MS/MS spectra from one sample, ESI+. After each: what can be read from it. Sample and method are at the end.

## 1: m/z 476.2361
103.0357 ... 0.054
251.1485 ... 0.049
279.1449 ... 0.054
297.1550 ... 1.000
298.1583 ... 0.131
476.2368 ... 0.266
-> Tentative composition C18H38NO13+. Estimated probability 0.71. RT 87 s.
Structure candidates for C18H34O13 [M+NH4]+, most likely first: O=C(O)COCCOCCOCCOCCOCCOC1OC(CO)C(O)C(O)C1O (in silico) (0.12) | other (0.88)

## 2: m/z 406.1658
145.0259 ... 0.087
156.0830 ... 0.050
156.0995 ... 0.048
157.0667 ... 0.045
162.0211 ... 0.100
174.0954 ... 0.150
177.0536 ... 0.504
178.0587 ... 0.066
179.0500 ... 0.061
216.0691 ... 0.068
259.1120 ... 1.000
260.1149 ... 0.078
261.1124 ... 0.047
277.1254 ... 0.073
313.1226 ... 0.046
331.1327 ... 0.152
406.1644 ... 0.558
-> Tentative composition C24H24NO5+. This scan alone may not settle the call. Estimated probability 0.86. RT 96 s.

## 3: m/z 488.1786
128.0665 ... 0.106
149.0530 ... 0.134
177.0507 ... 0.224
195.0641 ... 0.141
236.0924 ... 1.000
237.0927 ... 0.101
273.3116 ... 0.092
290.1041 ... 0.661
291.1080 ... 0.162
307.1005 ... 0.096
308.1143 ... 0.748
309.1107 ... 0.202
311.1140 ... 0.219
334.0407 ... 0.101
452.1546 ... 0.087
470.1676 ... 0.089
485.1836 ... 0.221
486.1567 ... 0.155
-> Tentative composition C21H30NO12+. This scan alone may not settle the call. RT 85 s.

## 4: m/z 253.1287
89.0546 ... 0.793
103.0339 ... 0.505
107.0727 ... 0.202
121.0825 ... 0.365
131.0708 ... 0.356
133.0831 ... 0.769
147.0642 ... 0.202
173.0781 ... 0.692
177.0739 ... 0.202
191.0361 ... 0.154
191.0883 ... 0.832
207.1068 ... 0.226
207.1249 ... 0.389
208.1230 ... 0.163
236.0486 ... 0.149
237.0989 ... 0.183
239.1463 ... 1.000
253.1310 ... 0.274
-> Tentative composition C10H21O7+. Some main peaks are unassigned, so the spectrum may be mixed. RT 80 s.

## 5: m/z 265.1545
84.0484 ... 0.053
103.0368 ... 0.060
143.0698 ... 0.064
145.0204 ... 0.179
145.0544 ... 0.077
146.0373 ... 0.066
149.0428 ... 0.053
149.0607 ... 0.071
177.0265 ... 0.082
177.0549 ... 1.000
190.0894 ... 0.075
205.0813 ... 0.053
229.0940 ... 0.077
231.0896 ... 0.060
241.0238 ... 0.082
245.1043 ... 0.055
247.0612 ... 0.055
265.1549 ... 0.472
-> C14H21N2O3+; most likely C14H20N2O3 as [M+H]+. No structure assigned. Estimated probability 0.84. RT 83 s.
Structure candidates for C14H20N2O3 [M+H]+, most likely first: Feruloylputrescine, COc1cc(C=CC(=O)NCCCCN)ccc1O (0.10) | COc1ccc(C=CC(=O)NCCCCN)cc1O (0.06) | other (0.84)

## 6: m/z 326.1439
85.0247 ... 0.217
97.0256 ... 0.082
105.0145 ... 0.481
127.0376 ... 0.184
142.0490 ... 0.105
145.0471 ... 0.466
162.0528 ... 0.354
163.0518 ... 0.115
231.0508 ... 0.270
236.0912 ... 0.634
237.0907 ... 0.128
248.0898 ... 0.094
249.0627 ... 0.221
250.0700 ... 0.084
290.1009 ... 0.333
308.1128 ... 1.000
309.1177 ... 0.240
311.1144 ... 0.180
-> Tentative composition C12H24NO9+. The call may need more than this one scan. RT 82 s.

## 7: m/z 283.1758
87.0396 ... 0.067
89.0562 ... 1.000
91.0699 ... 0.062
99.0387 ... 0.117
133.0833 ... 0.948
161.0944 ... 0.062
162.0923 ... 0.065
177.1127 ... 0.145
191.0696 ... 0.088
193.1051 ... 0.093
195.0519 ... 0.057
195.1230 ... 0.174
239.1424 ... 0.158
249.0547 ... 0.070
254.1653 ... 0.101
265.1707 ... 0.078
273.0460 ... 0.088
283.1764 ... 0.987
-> Tentative composition C12H27O7+. This scan alone may not settle the call. Some main peaks are unassigned, so the spectrum may be mixed. RT 88 s.

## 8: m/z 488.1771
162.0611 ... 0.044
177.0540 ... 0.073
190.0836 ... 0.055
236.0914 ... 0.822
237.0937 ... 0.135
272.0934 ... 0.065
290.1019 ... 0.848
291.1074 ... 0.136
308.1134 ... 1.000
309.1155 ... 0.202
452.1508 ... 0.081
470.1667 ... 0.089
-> C21H30NO12+; most likely C21H29NO12 as [M+H]+. No structure assigned. Estimated probability 0.84. RT 84 s.

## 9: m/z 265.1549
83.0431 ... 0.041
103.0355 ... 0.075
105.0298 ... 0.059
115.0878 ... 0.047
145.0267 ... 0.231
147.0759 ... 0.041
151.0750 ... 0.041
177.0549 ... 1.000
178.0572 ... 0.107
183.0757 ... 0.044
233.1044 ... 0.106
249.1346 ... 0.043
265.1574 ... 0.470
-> [M+H]+ of C14H20N2O3; probably Feruloylputrescine, COc1cc(C=CC(=O)NCCCCN)ccc1O or a near isomer. Class: Cinnamic acids and derivatives. Estimated probability 0.75. RT 92 s.
Structure candidates for C14H20N2O3 [M+H]+, most likely first: Feruloylputrescine, COc1cc(C=CC(=O)NCCCCN)ccc1O (0.43) | COc1ccc(C=CC(=O)NCCCCN)cc1O (0.18) | other (0.39)

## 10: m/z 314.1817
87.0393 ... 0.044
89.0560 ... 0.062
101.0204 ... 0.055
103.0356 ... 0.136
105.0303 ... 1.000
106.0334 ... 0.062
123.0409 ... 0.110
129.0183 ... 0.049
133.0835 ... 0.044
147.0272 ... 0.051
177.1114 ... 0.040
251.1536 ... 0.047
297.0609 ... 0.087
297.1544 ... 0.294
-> Tentative composition C12H28NO8+. The call may need more than this one scan. Some main peaks are unassigned, so the spectrum may be mixed. RT 91 s.

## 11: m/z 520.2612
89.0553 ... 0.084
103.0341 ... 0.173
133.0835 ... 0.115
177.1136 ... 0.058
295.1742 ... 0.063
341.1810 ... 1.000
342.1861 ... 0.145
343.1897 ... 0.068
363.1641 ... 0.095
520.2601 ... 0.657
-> Tentative composition C20H42NO14+. Estimated probability 0.74. RT 92 s.
Structure candidates for C20H38O14 [M+NH4]+, most likely first: O=C(O)COCCOCCOCCOCCOCCOCCOC1OC(CO)C(O)C(O)C1O (in silico) (0.16) | other (0.84)

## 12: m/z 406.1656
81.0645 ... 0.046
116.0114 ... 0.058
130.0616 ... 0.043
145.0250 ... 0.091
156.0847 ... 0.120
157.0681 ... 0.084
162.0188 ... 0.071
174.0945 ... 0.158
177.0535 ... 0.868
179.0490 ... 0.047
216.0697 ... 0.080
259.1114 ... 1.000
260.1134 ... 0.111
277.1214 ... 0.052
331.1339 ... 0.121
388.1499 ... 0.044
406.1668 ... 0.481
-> Tentative composition C24H24NO5+. This scan alone may not settle the call. Estimated probability 0.90. RT 95 s.

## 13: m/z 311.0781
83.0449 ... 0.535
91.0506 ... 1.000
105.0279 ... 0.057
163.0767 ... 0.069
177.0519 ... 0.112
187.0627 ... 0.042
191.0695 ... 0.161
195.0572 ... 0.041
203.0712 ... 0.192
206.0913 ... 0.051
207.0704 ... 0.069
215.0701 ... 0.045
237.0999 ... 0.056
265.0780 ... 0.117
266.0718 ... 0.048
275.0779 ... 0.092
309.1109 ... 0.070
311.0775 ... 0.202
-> Tentative composition C15H11N4O4+. RT 82 s.

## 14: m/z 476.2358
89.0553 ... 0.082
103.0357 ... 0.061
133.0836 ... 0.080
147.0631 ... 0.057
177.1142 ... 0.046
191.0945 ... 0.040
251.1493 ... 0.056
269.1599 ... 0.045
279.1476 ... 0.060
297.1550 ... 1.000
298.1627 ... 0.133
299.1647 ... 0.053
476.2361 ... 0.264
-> Tentative composition C18H38NO13+. Estimated probability 0.71. RT 85 s.
Structure candidates for C18H34O13 [M+NH4]+, most likely first: O=C(O)COCCOCCOCCOCCOCCOC1OC(CO)C(O)C(O)C1O (in silico) (0.12) | other (0.88)

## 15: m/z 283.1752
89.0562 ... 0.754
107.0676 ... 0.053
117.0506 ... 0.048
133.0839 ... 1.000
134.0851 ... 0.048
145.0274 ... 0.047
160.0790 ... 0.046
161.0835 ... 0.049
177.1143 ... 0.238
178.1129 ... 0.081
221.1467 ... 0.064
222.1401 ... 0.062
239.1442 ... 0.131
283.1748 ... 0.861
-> Composition C12H27O7+; not identified further. This scan alone may not settle the call. Some main peaks are unassigned, so the spectrum may be mixed. RT 89 s.

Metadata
Organism or sample type: Citrus sinensis
Instrument: maXis 4G
Sample: extract: ethanol (100%); material: leaf
Study: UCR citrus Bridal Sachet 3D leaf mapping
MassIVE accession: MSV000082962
